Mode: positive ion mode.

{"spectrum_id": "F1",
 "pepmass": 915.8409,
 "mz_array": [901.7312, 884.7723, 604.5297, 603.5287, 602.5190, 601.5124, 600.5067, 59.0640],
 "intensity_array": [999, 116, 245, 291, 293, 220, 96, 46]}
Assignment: Best ion formula, uncertain: C59H111O6+. Some main peaks are unassigned, so the spectrum may be mixed. Eluted at 10.2 min.

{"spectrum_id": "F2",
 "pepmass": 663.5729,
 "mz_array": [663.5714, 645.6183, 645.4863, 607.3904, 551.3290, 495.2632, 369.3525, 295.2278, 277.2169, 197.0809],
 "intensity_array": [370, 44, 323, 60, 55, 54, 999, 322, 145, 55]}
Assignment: Ion C45H75O3+, likely [M+H]+ of C45H74O3; structure open. Likely class: Steroids and steroid derivatives. Eluted at 9.4 min.
Possible structures for C45H74O3 [M+H]+ (probability): 0.14 CCCCCc1oc(CCCCCCC(=O)OC2CCC3(C)C(=CCC4C3CCC3(C)C(C(C)CCCC(C)C)CCC43)C2)c(C)c1C; 0.86 none of these
Peak assignments: 277.2169 C18H29O2+; 295.2278 C18H31O3+; 369.3525 C27H45+; 663.5714 C45H75O3+ precursor

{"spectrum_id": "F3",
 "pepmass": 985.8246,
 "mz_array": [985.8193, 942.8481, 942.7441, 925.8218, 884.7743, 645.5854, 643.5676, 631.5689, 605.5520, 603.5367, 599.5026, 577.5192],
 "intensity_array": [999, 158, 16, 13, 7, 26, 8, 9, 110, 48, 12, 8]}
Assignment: Composition C63H110NaO6+; not identified further. Likely class: Glycerolipids. This ion alone may not settle the call. Eluted at 10.8 min.

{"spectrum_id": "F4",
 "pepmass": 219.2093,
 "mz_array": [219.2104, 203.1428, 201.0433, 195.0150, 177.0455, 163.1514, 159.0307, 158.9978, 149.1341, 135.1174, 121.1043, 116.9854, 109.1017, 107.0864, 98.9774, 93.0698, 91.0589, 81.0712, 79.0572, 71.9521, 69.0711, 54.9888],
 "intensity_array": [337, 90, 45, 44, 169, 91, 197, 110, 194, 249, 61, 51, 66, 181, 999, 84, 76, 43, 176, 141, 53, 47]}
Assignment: Fragments with one fitting formula: 135.1174 C10H15+, 109.1017 C8H13+, 93.0698 C7H9+, 69.0711 C5H9+. Eluted at 10.5 min.

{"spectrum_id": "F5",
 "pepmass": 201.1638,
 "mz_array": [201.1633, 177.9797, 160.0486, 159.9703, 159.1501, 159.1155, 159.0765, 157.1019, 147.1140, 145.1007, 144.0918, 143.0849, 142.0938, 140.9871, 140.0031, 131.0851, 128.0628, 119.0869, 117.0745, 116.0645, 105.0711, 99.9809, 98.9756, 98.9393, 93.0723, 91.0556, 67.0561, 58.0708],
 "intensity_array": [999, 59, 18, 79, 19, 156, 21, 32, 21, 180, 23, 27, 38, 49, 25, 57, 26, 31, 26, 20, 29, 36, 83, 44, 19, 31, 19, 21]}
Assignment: Best ion formula, uncertain: C15H21+. Eluted at 10.9 min.

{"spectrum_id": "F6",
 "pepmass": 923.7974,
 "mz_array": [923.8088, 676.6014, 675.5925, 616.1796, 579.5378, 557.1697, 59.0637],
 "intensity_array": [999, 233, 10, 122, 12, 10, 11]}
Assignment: Best ion formula, uncertain: C58H106NaO6+. Eluted at 10.9 min.

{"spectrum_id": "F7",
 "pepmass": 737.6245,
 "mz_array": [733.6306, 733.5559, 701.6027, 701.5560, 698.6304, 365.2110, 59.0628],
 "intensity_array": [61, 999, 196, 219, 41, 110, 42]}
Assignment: Best ion formula, uncertain: C47H81N2O4+. This ion alone may not settle the call. Eluted at 9.3 min.

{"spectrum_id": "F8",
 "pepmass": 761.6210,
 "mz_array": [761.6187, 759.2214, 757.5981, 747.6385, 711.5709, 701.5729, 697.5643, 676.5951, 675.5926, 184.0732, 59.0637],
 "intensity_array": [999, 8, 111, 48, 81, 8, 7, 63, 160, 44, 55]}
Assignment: Best ion formula, uncertain: C49H81N2O4+. This ion alone may not settle the call. Eluted at 9.3 min.

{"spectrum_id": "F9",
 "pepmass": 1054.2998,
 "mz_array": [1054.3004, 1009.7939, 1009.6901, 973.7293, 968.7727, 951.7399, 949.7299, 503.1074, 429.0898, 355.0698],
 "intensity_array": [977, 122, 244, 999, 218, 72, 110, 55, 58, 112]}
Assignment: Likely siloxane background ion. Eluted at 9.9 min.

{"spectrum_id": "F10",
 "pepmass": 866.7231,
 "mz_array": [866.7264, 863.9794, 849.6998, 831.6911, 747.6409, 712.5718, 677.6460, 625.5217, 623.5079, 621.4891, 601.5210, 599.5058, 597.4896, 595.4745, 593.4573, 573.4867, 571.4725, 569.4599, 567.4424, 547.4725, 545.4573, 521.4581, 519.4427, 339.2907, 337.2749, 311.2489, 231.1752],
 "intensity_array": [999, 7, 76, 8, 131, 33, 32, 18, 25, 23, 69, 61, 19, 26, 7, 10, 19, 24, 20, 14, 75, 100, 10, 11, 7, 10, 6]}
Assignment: Best ion formula, uncertain: C55H96NO6+. Eluted at 9.7 min.
Peak assignments: 231.1752 C16H23O+; 337.2749 C21H37O3+; 339.2907 C21H39O3+; 519.4427 C33H59O4+; 521.4581 C33H61O4+; 545.4573 C35H61O4+; 547.4725 C35H63O4+; 567.4424 C37H59O4+; 569.4599 C37H61O4+; 571.4725 C37H63O4+; 593.4573 C39H61O4+; 595.4745 C39H63O4+; 597.4896 C39H65O4+; 599.5058 C39H67O4+; 601.5210 C39H69O4+; 621.4891 C41H65O4+; 623.5079 C41H67O4+; 625.5217 C41H69O4+; 677.6460 C44H85O4+; 747.6409 C46H85NO6+•; 831.6911 C55H91O5+ (H2O + NH3 lost); 849.6998 C55H93O6+ (NH3 lost); 866.7264 C55H96NO6+ precursor

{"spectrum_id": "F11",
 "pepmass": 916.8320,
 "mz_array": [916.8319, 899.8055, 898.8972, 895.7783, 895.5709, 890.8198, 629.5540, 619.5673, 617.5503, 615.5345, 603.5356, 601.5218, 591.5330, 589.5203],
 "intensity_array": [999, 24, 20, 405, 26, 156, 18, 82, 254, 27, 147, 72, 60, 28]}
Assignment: Composition C58H110NO6+; not identified further. Likely class: Glycerolipids. Eluted at 10.7 min.
Peak assignments: 589.5203 C38H69O4+; 601.5218 C39H69O4+; 603.5356 C39H71O4+; 615.5345 C40H71O4+; 617.5503 C40H73O4+; 619.5673 C40H75O4+; 629.5540 C41H73O4+; 890.8198 C56H108NO6+ (C2H2 lost); 899.8055 C58H107O6+ (NH3 lost); 916.8319 C58H110NO6+ precursor

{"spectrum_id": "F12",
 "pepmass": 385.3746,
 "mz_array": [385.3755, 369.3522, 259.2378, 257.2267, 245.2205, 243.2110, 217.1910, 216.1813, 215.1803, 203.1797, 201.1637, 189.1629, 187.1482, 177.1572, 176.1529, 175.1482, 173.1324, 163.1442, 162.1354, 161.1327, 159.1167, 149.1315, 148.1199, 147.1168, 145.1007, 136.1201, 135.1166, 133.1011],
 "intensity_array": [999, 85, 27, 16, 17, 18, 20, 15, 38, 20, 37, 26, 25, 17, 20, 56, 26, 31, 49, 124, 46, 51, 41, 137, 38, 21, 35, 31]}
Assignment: Fragments with one fitting formula: 163.1442 C7H19N2O2+, 161.1327 C12H17+, 159.1167 C12H15+, 147.1168 C11H15+, 135.1166 C10H15+, 133.1011 C10H13+. Eluted at 10.6 min.

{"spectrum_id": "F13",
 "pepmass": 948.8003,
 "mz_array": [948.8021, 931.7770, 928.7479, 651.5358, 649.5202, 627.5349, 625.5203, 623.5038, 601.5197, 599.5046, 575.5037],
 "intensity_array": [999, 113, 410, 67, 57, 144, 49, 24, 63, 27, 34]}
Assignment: Composition C61H106NO6+; not identified further. Likely class: Glycerolipids. Eluted at 10.2 min.
Peak assignments: 575.5037 C37H67O4+; 599.5046 C39H67O4+; 601.5197 C39H69O4+; 623.5038 C41H67O4+; 625.5203 C41H69O4+; 627.5349 C41H71O4+; 649.5202 C43H69O4+; 651.5358 C43H71O4+; 931.7770 C61H103O6+ (NH3 lost); 948.8021 C61H106NO6+ precursor

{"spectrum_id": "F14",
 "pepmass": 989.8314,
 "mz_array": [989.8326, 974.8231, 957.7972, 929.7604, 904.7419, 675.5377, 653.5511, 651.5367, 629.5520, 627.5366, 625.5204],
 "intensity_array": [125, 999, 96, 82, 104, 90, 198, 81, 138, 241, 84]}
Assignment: Best ion formula, uncertain: C63H109N2O6+. This ion alone may not settle the call. Eluted at 10.3 min.

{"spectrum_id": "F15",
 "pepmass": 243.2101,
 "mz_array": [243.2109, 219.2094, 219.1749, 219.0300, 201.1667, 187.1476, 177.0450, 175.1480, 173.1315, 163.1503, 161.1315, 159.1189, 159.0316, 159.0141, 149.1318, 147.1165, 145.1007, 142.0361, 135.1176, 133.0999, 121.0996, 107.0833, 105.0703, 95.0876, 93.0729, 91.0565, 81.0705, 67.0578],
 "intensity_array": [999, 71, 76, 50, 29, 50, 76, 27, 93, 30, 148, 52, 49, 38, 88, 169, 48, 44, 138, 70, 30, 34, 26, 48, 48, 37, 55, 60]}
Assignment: Composition C18H27+; not identified further. A better scan would help confirm this. Eluted at 10.5 min.

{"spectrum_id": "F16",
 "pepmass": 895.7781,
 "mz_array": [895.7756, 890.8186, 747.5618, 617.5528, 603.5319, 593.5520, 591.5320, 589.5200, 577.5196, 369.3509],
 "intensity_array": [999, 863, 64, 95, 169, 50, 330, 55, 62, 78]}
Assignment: Composition C56H104NaO6+; not identified further. This ion alone may not settle the call. Eluted at 10.7 min.

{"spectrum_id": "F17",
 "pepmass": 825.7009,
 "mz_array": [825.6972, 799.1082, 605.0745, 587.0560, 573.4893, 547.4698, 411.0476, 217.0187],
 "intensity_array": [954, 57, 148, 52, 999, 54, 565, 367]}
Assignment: Best ion formula, uncertain: C51H94NaO6+. This ion alone may not settle the call. Eluted at 10.1 min.

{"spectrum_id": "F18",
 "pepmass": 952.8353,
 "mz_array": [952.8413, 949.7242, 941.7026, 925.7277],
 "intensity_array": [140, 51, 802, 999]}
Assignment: Best ion formula, uncertain: C61H110NO6+. Eluted at 10.0 min.

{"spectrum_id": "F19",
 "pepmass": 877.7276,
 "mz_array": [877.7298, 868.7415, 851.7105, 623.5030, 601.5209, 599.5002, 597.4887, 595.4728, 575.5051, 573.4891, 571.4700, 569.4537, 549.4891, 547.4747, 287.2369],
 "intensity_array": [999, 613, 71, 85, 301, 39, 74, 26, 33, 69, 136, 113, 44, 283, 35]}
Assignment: Best ion formula, uncertain: C55H98NaO6+. Eluted at 9.9 min.
Peak assignments: 569.4537 C35H62NaO4+; 571.4700 C35H64NaO4+; 599.5002 C37H68NaO4+; 851.7105 C53H96NaO6+ (C2H2 lost); 877.7298 C55H98NaO6+ precursor

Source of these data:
Organism: Mus musculus
Study design: Agouti mouse dams were fed control, Mediterranean or western diets before and during pregnancy and lactation. Plasma lipidomics of offspring at about 10 months of age tests whether prenatal diet changes lipid composition and metabolic risk.
Method: QTOF positive mode
Treatment: western diet (maternal)
Time: 10.5 months of age
Material: plasma
Study: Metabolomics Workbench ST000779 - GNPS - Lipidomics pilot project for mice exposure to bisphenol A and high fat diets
Keywords: Metabolomics Workbench, ST000779, MS analysis
Repository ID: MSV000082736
